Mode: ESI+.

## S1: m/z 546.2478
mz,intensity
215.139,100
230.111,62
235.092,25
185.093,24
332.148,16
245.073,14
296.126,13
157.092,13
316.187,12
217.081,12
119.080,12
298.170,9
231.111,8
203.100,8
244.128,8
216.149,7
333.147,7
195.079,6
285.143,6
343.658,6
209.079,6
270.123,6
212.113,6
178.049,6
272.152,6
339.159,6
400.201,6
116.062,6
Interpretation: Ion C22H36N5O11+, likely [M+H]+ of C22H35N5O11; structure open. Class: Polypeptides. A better scan would help confirm this. tR 1.9 min.
Peak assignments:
  298.170 = C9H24N5O6+
  270.123 = C15H16N3O2+
  244.128 = C10H18N3O4+
  235.092 = C8H15N2O6+
  217.081 = C8H13N2O5+
  216.149 = C13H18N3+
  215.139 = C10H19N2O3+
  195.079 = C14H11O+
  185.093 = C8H13N2O3+
  178.049 = C9H8NO3+
Possible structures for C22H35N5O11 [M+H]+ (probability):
  CC(C)C(NC(=O)C(N)CC(=O)O)C(=O)N1CCCC1C(=O)NC(CO)C(=O)NC(CCC(=O)O)C(=O)O (in silico), p=19%
  something else, p=81%

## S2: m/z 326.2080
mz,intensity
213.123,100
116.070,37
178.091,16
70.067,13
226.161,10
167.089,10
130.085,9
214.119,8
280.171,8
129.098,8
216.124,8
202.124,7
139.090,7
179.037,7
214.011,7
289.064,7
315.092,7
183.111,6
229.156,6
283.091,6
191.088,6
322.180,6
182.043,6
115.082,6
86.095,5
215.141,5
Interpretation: Ion C16H28N3O4+, likely [M+H]+ of C16H27N3O4; structure open. tR 1.9 min.
Peak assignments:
  216.124 = C10H18NO4+
  215.141 = C15H19O+
  214.119 = C9H16N3O3+
  213.123 = C10H17N2O3+
  202.124 = C13H16NO+
  183.111 = C9H15N2O2+
  182.043 = C8H8NO4+
  130.085 = C6H12NO2+
  116.070 = C5H10NO2+
  86.095 = C5H12N+
Possible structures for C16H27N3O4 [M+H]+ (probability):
  Ile-Pro-Pro, CCC(C)C(N)C(=O)N1CCCC1C(=O)N1CCCC1C(=O)O, p=38%
  Leu-Pro-Pro, CC(C)CC(N)C(=O)N1CCCC1C(=O)N1CCCC1C(=O)O, p=32%
  something else, p=30%

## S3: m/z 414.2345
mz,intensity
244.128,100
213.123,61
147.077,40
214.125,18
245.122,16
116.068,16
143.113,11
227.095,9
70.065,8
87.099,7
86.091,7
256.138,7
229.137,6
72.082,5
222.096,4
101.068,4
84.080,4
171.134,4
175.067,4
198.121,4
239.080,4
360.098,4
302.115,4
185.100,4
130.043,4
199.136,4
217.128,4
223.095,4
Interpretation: Ion C18H32N5O6+, likely [M+H]+ of C18H31N5O6; structure open. Class: Polypeptides. A better scan would help confirm this. tR 1.9 min.
Peak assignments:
  256.138 = C10H18N5O3+
  245.122 = C9H17N4O4+
  244.128 = C10H18N3O4+
  227.095 = C12H11N4O+
  213.123 = C10H17N2O3+
  147.077 = C5H11N2O3+
  84.080 = C5H10N+
  72.082 = C4H10N+
  70.065 = C4H8N+

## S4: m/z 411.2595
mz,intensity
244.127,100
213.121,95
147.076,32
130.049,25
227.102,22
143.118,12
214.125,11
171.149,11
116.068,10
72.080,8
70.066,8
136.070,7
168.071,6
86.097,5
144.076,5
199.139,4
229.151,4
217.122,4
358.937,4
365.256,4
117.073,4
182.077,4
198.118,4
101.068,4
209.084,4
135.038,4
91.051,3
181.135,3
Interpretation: Tentatively CC(C)C(N)C(=O)NC(C(=O)N1CCCC1C(=O)N1CCCC1C(=O)O)C(C)C or a related isomer (C20H34N4O5, [M+H]+). tR 1.9 min.
Peak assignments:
  365.256 = C19H33N4O3+
  244.127 = C10H18N3O4+
  227.102 = C10H15N2O4+
  217.122 = C14H17O2+
  213.121 = C10H17N2O3+
  171.149 = C9H19N2O+
  147.076 = C5H11N2O3+
  144.076 = C5H10N3O2+
  143.118 = C7H15N2O+
  136.070 = C3H10N3O3+
  130.049 = C5H8NO3+
  86.097 = C5H12N+
  72.080 = C4H10N+
  70.066 = C4H8N+
Possible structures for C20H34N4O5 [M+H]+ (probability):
  CC(C)C(N)C(=O)NC(C(=O)N1CCCC1C(=O)N1CCCC1C(=O)O)C(C)C, p=67%
  something else, p=33%

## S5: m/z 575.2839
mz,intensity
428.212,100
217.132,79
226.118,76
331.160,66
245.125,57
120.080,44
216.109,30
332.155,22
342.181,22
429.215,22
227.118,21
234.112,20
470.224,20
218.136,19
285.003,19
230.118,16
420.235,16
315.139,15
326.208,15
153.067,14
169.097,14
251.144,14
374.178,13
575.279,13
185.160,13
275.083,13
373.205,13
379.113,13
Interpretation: Best ion formula, uncertain: C27H39N6O8+. tR 2.0 min.
Peak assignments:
  575.279 = C27H39N6O8+ (precursor)
  379.113 = C17H19N2O8+
  332.155 = C12H22N5O6+
  234.112 = C13H16NO3+
  230.118 = C14H16NO2+
  227.118 = C14H15N2O+
  226.118 = C10H16N3O3+
  217.132 = C13H17N2O+
  216.109 = C7H14N5O3+
  169.097 = C8H13N2O2+
  153.067 = C7H9N2O2+
  120.080 = C8H10N+
Possible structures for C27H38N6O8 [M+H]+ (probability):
  NC(=O)CCC(NC(=O)C1CCCN1C(=O)C1CCCN1C(=O)C(N)Cc1ccccc1)C(=O)NC(CO)C(=O)O, p=19%
  something else, p=81%

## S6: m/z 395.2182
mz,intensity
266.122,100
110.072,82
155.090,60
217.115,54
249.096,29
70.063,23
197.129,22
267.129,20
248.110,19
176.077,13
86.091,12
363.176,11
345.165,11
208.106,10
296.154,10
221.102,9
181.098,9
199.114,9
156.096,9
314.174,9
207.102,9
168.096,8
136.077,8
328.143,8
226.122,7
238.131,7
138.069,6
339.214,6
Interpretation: By mass alone: 70.063 C4H8N+. Commonly read as 70.063 (proline immonium), though other structures fit. No formula scored well. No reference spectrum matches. tR 2.0 min.

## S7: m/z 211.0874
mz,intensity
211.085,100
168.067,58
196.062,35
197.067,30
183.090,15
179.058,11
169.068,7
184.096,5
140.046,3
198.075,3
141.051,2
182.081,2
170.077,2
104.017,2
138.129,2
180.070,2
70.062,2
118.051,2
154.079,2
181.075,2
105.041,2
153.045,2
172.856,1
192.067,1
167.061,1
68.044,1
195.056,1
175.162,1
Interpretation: [M+H]+ of C13H10N2O, probably Pyocyanin, C[n+]1c2ccccc2nc2c([O-])cccc21. Class: Diazanaphthalenes. tR 2.0 min.
Peak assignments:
  211.085 = C13H11N2O+ (precursor)
  183.090 = C12H11N2+
  179.058 = C12H7N2+
Possible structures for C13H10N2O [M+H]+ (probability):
  Pyocyanin, C[n+]1c2ccccc2nc2c([O-])cccc21, p=87%
  something else, p=13%

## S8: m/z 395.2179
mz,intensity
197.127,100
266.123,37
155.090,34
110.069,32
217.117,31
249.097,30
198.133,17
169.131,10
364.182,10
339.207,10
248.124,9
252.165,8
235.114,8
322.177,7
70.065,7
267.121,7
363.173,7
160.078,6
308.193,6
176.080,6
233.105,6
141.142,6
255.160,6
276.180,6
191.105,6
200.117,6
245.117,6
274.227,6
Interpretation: By mass alone: 70.065 C4H8N+. No formula scored well. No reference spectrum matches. tR 2.0 min.

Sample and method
Organism or sample type: Pseudomonas aeruginosa
Mass spectrometer: microTOF LC
Preparation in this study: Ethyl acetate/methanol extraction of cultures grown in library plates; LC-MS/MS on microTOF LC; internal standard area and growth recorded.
Strain: PA14
Genotype: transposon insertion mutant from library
Extract: ethyl acetate/methanol
Dataset: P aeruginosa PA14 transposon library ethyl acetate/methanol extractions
Keywords: proteomics
Accession: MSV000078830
